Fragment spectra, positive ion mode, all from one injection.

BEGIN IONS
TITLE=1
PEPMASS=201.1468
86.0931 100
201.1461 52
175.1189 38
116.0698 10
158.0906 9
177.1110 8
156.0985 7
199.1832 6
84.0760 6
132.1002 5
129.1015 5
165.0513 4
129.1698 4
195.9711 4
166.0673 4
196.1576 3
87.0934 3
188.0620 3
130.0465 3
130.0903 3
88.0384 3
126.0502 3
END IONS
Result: Small ions: 129.1015 C6H13N2O+. Formula: undetermined. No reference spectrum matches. RT = 105 s

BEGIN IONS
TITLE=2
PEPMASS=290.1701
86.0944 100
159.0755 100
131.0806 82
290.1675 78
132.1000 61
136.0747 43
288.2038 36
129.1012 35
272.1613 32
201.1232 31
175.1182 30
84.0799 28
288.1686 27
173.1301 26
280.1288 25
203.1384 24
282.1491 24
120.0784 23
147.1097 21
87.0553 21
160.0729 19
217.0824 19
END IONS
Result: Small ions: 159.0755 C6H11N2O3+, 136.0747 C8H10NO+, 131.0806 C5H11N2O2+, 129.1012 C6H13N2O+, 87.0553 C3H7N2O+, 84.0799 C5H10N+. Formula: undetermined. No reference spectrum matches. RT = 106 s

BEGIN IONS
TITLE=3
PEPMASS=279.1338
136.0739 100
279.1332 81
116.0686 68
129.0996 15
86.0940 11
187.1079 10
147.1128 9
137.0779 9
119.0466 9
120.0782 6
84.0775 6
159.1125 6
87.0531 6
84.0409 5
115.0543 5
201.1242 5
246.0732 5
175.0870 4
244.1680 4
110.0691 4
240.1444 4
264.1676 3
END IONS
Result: Best ion formula, uncertain: C14H19N2O4+. This scan alone may not settle the call. RT = 107 s

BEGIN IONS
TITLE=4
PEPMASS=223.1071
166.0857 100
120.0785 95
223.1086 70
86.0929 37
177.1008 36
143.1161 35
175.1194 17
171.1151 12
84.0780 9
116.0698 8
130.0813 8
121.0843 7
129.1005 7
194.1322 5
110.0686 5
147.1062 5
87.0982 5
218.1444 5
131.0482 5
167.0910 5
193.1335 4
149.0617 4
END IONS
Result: Mass differences fit CH2O2 to 177.1008. Small ions: 166.0857 C9H12NO2+, 116.0698 C5H10NO2+. Formula: undetermined. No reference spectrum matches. RT = 109 s

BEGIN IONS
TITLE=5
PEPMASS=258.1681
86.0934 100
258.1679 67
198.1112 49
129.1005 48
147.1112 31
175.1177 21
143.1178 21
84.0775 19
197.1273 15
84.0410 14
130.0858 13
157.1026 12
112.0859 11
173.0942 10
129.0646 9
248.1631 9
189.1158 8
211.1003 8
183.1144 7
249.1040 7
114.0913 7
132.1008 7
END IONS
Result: Small ions: 130.0858 C6H12NO2+, 114.0913 C6H12NO+, 112.0859 C5H10N3+. Formula: undetermined. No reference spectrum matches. RT = 109 s

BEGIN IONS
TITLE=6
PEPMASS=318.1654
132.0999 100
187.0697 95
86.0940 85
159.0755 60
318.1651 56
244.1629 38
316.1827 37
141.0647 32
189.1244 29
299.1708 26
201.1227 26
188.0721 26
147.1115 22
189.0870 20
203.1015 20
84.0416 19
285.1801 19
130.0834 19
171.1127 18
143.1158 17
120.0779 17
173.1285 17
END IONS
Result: Ion formula C13H24N3O6+; adduct and structure open. This scan alone may not settle the call. RT = 110 s

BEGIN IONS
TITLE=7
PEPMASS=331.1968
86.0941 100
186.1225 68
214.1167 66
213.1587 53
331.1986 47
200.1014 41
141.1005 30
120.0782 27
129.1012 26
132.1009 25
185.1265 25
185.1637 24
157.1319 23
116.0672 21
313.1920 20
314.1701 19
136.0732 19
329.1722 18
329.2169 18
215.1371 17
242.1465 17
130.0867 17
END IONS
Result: Ion C14H27N4O5+, likely [M+H]+ of C14H26N4O5; structure open. RT = 111 s

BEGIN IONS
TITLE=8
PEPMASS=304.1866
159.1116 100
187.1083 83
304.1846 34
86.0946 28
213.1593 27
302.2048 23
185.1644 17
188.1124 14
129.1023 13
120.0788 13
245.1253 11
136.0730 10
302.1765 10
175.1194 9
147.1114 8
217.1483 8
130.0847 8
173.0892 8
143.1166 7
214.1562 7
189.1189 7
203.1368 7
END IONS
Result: Ion C13H26N3O5+, likely [M+H]+ of C13H25N3O5; structure open. RT = 112 s.
Peaks:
m/z 304.1846 precursor
m/z 213.1593 C11H21N2O2+ loss of C2H5NO3
m/z 185.1644 C10H21N2O+ loss of C3H5NO4
m/z 159.1116 C7H15N2O2+ loss of C6H11NO3
m/z 147.1114 C6H15N2O2+ loss of C7H11NO3
m/z 143.1166 C7H15N2O+ loss of C6H11NO4
m/z 130.0847 C6H12NO2+ loss of C7H14N2O3
m/z 129.1023 C6H13N2O+ loss of C7H13NO4

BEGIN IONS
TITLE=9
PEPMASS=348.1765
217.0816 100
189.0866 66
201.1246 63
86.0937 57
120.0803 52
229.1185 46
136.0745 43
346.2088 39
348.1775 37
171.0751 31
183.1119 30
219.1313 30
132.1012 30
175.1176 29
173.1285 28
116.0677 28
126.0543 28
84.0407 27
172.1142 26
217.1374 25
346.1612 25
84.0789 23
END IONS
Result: Best ion formula, uncertain: C14H26N3O7+. RT = 113 s.
Peaks:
m/z 348.1775 precursor
m/z 217.0816 C8H13N2O5+ loss of C6H13NO2
m/z 201.1246 C12H15N3+•
m/z 189.0866 C7H13N2O4+ loss of C7H13NO3
m/z 183.1119 C9H15N2O2+ loss of C5H11NO5
m/z 173.1285 C8H17N2O2+ loss of C6H9NO5
m/z 171.0751 C7H11N2O3+ loss of C7H15NO4
m/z 136.0745 C8H10NO+
m/z 132.1012 C6H14NO2+
m/z 126.0543 C6H8NO2+
m/z 120.0803 C8H10N+
Ranked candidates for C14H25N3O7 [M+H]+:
Glu-Ser-Ile, CCC(C)C(NC(=O)C(CO)NC(=O)C(N)CCC(=O)O)C(=O)O: 8%
Ser-Glu-Ile, CCC(C)C(NC(=O)C(CCC(=O)O)NC(=O)C(N)CO)C(=O)O: 6%
Ile-Glu-Ser, CCC(C)C(N)C(=O)NC(CCC(=O)O)C(=O)NC(CO)C(=O)O: 4%
Leu-Asp-Thr, CC(C)CC(N)C(=O)NC(CC(=O)O)C(=O)NC(C(=O)O)C(C)O: 4%
something else: 78%

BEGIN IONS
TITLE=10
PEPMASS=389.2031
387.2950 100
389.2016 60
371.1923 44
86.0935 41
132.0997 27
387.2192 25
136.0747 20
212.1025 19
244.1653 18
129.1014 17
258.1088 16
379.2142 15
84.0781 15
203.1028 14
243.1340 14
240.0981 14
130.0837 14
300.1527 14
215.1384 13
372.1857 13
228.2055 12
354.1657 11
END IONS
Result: Ion C16H29N4O7+, likely [M+H]+ of C16H28N4O7; structure open. RT = 114 s

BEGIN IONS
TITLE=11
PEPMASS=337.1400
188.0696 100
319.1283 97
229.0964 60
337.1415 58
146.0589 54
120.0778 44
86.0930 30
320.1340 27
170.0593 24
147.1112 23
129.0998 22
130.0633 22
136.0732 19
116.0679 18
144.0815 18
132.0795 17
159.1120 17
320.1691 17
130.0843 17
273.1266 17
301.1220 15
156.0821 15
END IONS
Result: Mass differences fit H2O to 319.1283. Small ions: 159.1120 C7H15N2O2+, 146.0589 C9H8NO+. Formula: undetermined. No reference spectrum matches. RT = 114 s

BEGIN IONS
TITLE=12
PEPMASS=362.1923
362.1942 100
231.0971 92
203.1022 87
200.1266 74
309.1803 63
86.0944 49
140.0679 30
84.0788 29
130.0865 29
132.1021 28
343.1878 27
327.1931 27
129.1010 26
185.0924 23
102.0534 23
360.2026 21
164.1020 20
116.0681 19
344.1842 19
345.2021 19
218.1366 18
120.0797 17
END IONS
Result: Small ions: 120.0797 C8H10N+. Ranked ion formulas (unconfirmed): C15H28N3O7+ 0.29. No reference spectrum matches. RT = 117 s

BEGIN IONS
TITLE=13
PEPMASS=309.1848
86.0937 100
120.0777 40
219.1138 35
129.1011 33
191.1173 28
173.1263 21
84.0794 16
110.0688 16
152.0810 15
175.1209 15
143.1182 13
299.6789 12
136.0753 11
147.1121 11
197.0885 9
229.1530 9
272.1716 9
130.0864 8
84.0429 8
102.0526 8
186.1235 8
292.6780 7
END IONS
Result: Small ions: 147.1121 C6H15N2O2+. Formula: undetermined. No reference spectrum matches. RT = 117 s

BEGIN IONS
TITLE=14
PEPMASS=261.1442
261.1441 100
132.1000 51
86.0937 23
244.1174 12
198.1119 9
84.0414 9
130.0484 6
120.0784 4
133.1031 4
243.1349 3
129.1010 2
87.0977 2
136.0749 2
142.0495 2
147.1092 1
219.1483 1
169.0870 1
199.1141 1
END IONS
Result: Ion formula C11H21N2O5+; adduct and structure open. This scan alone may not settle the call. RT = 117 s

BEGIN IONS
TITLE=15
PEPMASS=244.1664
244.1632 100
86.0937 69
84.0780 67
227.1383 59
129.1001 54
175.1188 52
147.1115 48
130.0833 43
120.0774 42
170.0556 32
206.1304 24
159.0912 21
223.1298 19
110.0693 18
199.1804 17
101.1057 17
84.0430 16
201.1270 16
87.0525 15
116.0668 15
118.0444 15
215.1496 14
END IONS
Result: Ion formula C11H22N3O3+; adduct and structure open. This scan alone may not settle the call. RT = 119 s

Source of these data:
Sample origin: Mus musculus
Acquired on: maXis
Study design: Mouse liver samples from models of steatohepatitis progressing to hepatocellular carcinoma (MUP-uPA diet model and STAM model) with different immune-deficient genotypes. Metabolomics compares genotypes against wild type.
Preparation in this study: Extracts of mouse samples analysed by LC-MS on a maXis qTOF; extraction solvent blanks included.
Model: MUP-uPA
Genotype: Iga knockout
Title: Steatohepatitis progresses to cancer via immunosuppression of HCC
Tags: HCC, NAFLD, NASH
Accession: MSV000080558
